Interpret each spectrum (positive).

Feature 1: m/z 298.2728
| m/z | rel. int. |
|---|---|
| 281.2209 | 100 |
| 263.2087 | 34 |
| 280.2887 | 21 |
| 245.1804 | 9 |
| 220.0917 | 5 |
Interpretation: Ion formula probably C18H36NO2+. This scan alone may not settle the call. Much of the strong signal is not assigned to this ion. Observed at 15.5 min.

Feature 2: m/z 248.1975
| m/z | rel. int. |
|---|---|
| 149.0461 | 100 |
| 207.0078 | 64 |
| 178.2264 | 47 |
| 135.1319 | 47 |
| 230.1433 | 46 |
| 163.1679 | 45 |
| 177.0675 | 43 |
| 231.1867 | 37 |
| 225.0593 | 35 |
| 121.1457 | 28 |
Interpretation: Ion formula probably C14H27NNaO+. This ion alone may not settle the call. Much of the strong signal is not assigned to this ion. Observed at 15.5 min.

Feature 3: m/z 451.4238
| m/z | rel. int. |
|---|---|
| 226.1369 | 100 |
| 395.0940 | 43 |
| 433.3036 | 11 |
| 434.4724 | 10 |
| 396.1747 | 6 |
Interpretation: Ion formula probably C28H55N2O2+. This ion alone may not settle the call. Observed at 15.5 min.

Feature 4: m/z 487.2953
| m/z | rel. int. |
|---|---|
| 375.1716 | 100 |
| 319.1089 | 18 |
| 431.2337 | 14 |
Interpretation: [M+H]+ of C29H43O4P; best candidate, uncertain: CC(C)(C)c1cc2c(c(C(C)(C)C)c1)OP(=O)(O)Oc1c(cc(C(C)(C)C)cc1C(C)(C)C)C2. Class: Organic phosphoric acids and derivatives. Confidence 0.54. Observed at 15.6 min.
Peak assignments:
  319.1089 C17H20O4P+
  375.1716 C21H28O4P+
  431.2337 C25H36O4P+
Candidates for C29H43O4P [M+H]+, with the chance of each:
  CC(C)(C)c1cc2c(c(C(C)(C)C)c1)OP(=O)(O)Oc1c(cc(C(C)(C)C)cc1C(C)(C)C)C2, p=0.54
  CC(C)(C)c1ccc2c(C(C)(C)C)c1Cc1c(C(C)(C)C)ccc(c1C(C)(C)C)OP(=O)(O)O2, p=0.04
  COP1(=O)Oc2c(cc(C(C)(C)C)cc2C(C)(C)C)-c2cc(C(C)(C)C)cc(C(C)(C)C)c2O1, p=0.04
  CC(C)(C)c1cc2c(c(C(C)(C)C)c1)Cc1c(cc(C(C)(C)C)cc1C(C)(C)C)OP(=O)(O)O2, p=0.04
  none of these, p=0.34

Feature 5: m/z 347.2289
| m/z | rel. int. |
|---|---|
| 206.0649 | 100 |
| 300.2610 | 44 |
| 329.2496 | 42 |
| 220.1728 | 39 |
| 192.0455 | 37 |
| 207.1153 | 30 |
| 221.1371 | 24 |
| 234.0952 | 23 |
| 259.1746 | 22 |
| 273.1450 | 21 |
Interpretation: Ion formula probably C18H32N2NaO3+. This scan alone may not settle the call. Observed at 15.6 min.

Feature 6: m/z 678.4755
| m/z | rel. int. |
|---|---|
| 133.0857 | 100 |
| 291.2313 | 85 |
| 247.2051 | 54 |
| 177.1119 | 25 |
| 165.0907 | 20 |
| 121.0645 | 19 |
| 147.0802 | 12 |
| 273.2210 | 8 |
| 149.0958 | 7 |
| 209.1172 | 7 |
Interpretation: Tentatively CCCCCCCCCc1ccc(OCCOCCOCCOCCOCCOCCOCCOCCOCCOCCO)cc1 or a related isomer (C35H64O11, [M+NH4]+). Class: Phenol ethers. Confidence 0.53. Observed at 15.6 min.
Peak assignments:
  121.0645 C8H9O+
  133.0857 C6H13O3+
  147.0802 C10H11O+
  149.0958 C10H13O+
  165.0907 C10H13O2+
  177.1119 C8H17O4+
  209.1172 C12H17O3+
  247.2051 C17H27O+
  273.2210 C19H29O+
  291.2313 C19H31O2+
Candidates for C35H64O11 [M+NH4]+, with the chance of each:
  CCCCCCCCCc1ccc(OCCOCCOCCOCCOCCOCCOCCOCCOCCOCCO)cc1, p=0.34
  CC(C)CC(C)CC(C)c1ccc(OCCOCCOCCOCCOCCOCCOCCOCCOCCOCCO)cc1, p=0.06
  CCC(C)CCC(CC)c1ccc(OCCOCCOCCOCCOCCOCCOCCOCCOCCOCCO)cc1, p=0.06
  CCCCCCC(C)(C)c1ccc(OCCOCCOCCOCCOCCOCCOCCOCCOCCOCCO)cc1, p=0.04
  CC(C)CCCCCCc1ccc(OCCOCCOCCOCCOCCOCCOCCOCCOCCOCCO)cc1, p=0.03
  none of these, p=0.47

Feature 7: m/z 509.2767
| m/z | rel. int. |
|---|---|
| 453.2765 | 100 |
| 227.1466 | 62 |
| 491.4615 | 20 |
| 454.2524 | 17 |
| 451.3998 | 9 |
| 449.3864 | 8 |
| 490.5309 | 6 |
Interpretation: Composition C29H43NaO4P+; not identified further. This ion alone may not settle the call. Observed at 15.7 min.

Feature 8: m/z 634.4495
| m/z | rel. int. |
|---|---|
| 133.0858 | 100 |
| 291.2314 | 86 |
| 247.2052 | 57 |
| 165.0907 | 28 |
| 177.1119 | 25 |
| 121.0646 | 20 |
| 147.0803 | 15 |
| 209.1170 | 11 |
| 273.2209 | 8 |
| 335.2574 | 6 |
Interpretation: [M+NH4]+ of C33H60O10; best candidate, uncertain: Nonoxynol-9, CCCCCCCCCc1ccc(OCCOCCOCCOCCOCCOCCOCCOCCOCCO)cc1. Confidence 0.52. Observed at 15.8 min.
Peak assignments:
  121.0646 C8H9O+
  133.0858 C6H13O3+
  147.0803 C10H11O+
  165.0907 C10H13O2+
  177.1119 C8H17O4+
  209.1170 C12H17O3+
  247.2052 C17H27O+
  273.2209 C19H29O+
  291.2314 C19H31O2+
  335.2574 C21H35O3+
Candidates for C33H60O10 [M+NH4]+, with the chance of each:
  Nonoxynol-9, CCCCCCCCCc1ccc(OCCOCCOCCOCCOCCOCCOCCOCCOCCO)cc1, p=0.52
  CCC(C)CCC(CC)c1ccc(OCCOCCOCCOCCOCCOCCOCCOCCOCCO)cc1, p=0.07
  CCC(C)CC(C)(CC)c1ccc(OCCOCCOCCOCCOCCOCCOCCOCCOCCO)cc1, p=0.06
  CCCCCCC(C)(C)c1ccc(OCCOCCOCCOCCOCCOCCOCCOCCOCCO)cc1, p=0.05
  none of these, p=0.30

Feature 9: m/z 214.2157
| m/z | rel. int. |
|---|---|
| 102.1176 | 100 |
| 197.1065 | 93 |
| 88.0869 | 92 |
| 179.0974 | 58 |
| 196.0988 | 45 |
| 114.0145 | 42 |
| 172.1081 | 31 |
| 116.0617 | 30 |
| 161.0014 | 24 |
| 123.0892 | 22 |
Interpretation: No confident formula. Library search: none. Observed at 15.8 min.

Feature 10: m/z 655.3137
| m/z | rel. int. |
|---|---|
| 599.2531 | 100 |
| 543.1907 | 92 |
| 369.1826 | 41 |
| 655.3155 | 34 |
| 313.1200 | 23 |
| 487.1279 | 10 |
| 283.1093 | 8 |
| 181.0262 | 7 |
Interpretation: Mass differences fit C4H8 to 599.2531. Formula candidates: C40H44N2NaO5+ (score 0.17, explains 100%). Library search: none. Observed at 15.8 min.

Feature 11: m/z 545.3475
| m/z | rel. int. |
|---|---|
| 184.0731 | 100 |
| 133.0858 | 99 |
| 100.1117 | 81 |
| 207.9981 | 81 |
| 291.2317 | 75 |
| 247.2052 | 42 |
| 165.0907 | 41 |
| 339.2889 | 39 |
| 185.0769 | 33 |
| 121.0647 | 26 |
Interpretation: Small ions: 133.0858 C6H13O3+, 121.0647 C8H9O+, 100.1117 C6H14N+. No confident formula. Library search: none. Observed at 15.9 min.

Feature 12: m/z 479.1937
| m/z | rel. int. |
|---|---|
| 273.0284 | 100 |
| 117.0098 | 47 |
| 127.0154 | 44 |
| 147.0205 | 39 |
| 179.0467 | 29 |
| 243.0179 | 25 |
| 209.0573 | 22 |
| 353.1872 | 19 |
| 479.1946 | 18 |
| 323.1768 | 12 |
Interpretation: C21H37O8P2+; most likely C21H36O8P2 as [M+H]+. No structure assigned. Confidence 0.81. Observed at 16.0 min.
Peak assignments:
  127.0154 C2H8O4P+
  147.0205 C5H8O3P+
  179.0467 C6H12O4P+
  209.0573 C7H14O5P+
  243.0179 C6H13O6P2+
  273.0284 C7H15O7P2+
  323.1768 C18H28O3P+
  353.1872 C19H30O4P+
  479.1946 C21H37O8P2+ (precursor)
Candidates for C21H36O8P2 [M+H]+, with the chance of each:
  COP(=O)(OC)OCC1(CO)COP(Oc2ccc(C(C)(C)C)cc2C(C)(C)C)OC1 (in silico), p=0.13
  none of these, p=0.87

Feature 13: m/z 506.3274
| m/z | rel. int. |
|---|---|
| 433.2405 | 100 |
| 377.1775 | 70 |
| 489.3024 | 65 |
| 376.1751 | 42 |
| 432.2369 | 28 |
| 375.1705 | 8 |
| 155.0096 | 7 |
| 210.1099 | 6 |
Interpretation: Mass differences fit NH3 to 489.3024. Formula candidates: C23H49NNaO9+ (score 0.24, explains 55%). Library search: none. Observed at 16.0 min.

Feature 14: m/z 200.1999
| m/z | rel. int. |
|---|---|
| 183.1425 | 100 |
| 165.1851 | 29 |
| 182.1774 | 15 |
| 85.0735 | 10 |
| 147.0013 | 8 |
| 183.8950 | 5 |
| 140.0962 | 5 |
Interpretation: Ion formula probably C12H26NO+. Much of the strong signal is not assigned to this ion. Observed at 16.1 min.

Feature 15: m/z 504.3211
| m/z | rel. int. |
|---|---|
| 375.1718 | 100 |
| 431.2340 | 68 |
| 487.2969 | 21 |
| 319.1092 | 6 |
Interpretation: Ion formula probably C29H47NO4P+. Confidence 0.59. Observed at 16.1 min.
Peak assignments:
  319.1092 C17H20O4P+
  375.1718 C21H28O4P+
  431.2340 C25H36O4P+
  487.2969 C29H44O4P+
Candidates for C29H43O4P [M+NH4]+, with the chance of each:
  CC(C)(C)c1cc2c(c(C(C)(C)C)c1)OP(=O)(O)Oc1c(cc(C(C)(C)C)cc1C(C)(C)C)C2, p=0.47
  none of these, p=0.53

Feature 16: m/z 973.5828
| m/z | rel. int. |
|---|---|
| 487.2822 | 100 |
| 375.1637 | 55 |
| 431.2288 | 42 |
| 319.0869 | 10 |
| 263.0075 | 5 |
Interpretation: Ion formula probably C58H87O8P2+. This scan alone may not settle the call. Observed at 16.1 min.

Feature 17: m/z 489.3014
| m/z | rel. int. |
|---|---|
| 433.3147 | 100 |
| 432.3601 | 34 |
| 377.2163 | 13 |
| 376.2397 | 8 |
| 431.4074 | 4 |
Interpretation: Ion formula probably C29H44O4P+. What was isolated is the M+2 isotope of that ion. Observed at 16.1 min.

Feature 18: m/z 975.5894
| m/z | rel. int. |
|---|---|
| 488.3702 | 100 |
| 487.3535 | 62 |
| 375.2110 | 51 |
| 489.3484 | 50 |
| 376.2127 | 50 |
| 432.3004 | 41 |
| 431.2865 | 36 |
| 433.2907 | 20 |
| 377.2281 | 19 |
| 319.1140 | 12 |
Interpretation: Ion formula probably C58H87O8P2+. What was isolated is the M+2 isotope of that ion. Confidence 0.76. Observed at 16.1 min.

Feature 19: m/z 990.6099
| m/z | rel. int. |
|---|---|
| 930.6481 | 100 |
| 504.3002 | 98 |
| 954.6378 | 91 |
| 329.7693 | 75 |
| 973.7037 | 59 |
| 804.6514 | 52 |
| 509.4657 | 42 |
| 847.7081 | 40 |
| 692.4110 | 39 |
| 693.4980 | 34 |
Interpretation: Ion formula probably C58H90NO8P2+. This ion alone may not settle the call. Observed at 16.2 min.

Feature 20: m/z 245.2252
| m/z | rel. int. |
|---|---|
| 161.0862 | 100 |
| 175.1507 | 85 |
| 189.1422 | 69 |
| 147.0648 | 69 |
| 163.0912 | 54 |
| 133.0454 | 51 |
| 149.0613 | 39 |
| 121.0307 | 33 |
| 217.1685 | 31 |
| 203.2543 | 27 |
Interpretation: Composition C18H29+; not identified further. This scan alone may not settle the call. Much of the strong signal is not assigned to this ion. Observed at 16.3 min.

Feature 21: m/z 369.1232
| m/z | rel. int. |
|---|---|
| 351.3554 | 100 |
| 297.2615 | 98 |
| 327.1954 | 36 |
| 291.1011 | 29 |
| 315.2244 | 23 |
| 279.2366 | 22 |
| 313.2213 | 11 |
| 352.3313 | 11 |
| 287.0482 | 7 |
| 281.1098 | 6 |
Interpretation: Ion formula probably C21H22O4P+. This scan alone may not settle the call. Observed at 16.5 min.

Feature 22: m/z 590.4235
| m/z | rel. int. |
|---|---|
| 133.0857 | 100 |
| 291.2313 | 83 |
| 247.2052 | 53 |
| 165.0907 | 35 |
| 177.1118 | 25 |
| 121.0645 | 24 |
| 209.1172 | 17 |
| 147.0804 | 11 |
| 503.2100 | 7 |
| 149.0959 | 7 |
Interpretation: Tentatively CCCCCCCCCc1ccc(OCCOCCOCCOCCOCCOCCOCCOCCO)cc1 or a related isomer (C31H56O9, [M+NH4]+). Confidence 0.52. Observed at 16.6 min.
Peak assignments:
  121.0645 C8H9O+
  147.0804 C10H11O+
  149.0959 C10H13O+
  165.0907 C10H13O2+
  209.1172 C12H17O3+
  247.2052 C17H27O+
  291.2313 C19H31O2+
Candidates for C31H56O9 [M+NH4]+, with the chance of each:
  CCCCCCCCCc1ccc(OCCOCCOCCOCCOCCOCCOCCOCCO)cc1, p=0.32
  CCCCCCC(C)(C)c1ccc(OCCOCCOCCOCCOCCOCCOCCOCCO)cc1, p=0.06
  CCC(C)CCC(CC)c1ccc(OCCOCCOCCOCCOCCOCCOCCOCCO)cc1, p=0.04
  CCCCC(CCCC)c1ccc(OCCOCCOCCOCCOCCOCCOCCOCCO)cc1, p=0.04
  CCCCCC(C)(CC)c1ccc(OCCOCCOCCOCCOCCOCCOCCOCCO)cc1, p=0.03
  none of these, p=0.51

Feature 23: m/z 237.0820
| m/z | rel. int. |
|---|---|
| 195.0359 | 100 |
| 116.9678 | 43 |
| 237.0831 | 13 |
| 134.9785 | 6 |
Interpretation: Probably not a sample metabolite as such: calcium adduct ion, CaC8H21O3S+. Confidence 0.93. Observed at 16.6 min.

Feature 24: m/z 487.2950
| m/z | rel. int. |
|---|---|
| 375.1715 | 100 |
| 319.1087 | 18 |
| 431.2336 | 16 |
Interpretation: [M+H]+ of C29H43O4P; best candidate, uncertain: CC(C)(C)c1cc2c(c(C(C)(C)C)c1)OP(=O)(O)Oc1c(cc(C(C)(C)C)cc1C(C)(C)C)C2. Confidence 0.53. Observed at 16.7 min.
Peak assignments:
  319.1087 C17H20O4P+
  375.1715 C21H28O4P+
  431.2336 C25H36O4P+
Candidates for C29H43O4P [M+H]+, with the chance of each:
  CC(C)(C)c1cc2c(c(C(C)(C)C)c1)OP(=O)(O)Oc1c(cc(C(C)(C)C)cc1C(C)(C)C)C2, p=0.53
  CC(C)(C)c1ccc2c(C(C)(C)C)c1Cc1c(C(C)(C)C)ccc(c1C(C)(C)C)OP(=O)(O)O2, p=0.04
  COP1(=O)Oc2c(cc(C(C)(C)C)cc2C(C)(C)C)-c2cc(C(C)(C)C)cc(C(C)(C)C)c2O1, p=0.04
  CC(C)(C)c1cc2c(c(C(C)(C)C)c1)Cc1c(cc(C(C)(C)C)cc1C(C)(C)C)OP(=O)(O)O2, p=0.04
  none of these, p=0.35

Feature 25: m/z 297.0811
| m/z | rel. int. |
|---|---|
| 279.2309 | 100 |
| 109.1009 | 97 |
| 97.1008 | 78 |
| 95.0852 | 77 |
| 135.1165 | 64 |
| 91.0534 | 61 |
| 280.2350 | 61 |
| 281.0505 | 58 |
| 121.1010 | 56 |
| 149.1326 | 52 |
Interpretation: Small ions: 95.0852 C7H11+, 91.0534 C7H7+. No confident formula. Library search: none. Observed at 16.7 min.

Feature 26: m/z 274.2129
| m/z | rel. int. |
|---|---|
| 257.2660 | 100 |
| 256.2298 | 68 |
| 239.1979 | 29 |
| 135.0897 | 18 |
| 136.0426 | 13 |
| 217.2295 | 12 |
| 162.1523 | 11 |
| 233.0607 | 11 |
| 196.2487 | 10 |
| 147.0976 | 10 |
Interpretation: Composition C16H29NNaO+; not identified further. This ion alone may not settle the call. Much of the strong signal is not assigned to this ion. Observed at 16.8 min.

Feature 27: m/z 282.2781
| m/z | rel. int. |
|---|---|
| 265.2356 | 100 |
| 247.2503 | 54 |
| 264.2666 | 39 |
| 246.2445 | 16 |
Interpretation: Composition C18H36NO+; not identified further. This scan alone may not settle the call. Much of the strong signal is not assigned to this ion. Observed at 16.9 min.

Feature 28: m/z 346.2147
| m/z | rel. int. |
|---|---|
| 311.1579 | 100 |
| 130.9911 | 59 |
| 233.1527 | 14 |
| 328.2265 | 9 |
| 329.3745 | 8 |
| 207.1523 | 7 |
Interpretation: Ion formula probably C24H28NO+. This scan alone may not settle the call. Much of the strong signal is not assigned to this ion. Observed at 17.0 min.

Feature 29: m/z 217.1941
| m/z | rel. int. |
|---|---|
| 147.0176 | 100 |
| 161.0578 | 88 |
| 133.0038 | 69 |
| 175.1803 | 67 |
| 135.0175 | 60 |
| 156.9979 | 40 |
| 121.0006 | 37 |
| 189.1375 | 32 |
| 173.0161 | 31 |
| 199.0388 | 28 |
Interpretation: Composition C16H25+; not identified further. This scan alone may not settle the call. Much of the strong signal is not assigned to this ion. Observed at 17.0 min.

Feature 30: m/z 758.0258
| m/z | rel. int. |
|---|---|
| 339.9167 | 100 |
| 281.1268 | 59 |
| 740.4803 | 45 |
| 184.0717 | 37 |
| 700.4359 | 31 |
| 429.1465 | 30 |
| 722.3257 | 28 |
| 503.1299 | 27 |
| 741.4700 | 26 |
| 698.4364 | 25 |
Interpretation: Reads as siloxane background ion. This scan alone may not settle the call. Confidence 0.93. Observed at 17.0 min.

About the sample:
Species: Homo sapiens
MS platform: LTQ Orbitrap Velos
Material: Calu-3 2B4 cells
Time: 3 hours
Method: lipidomics, positive mode
Treatment: MERS-CoV delta4b mutant infection
Data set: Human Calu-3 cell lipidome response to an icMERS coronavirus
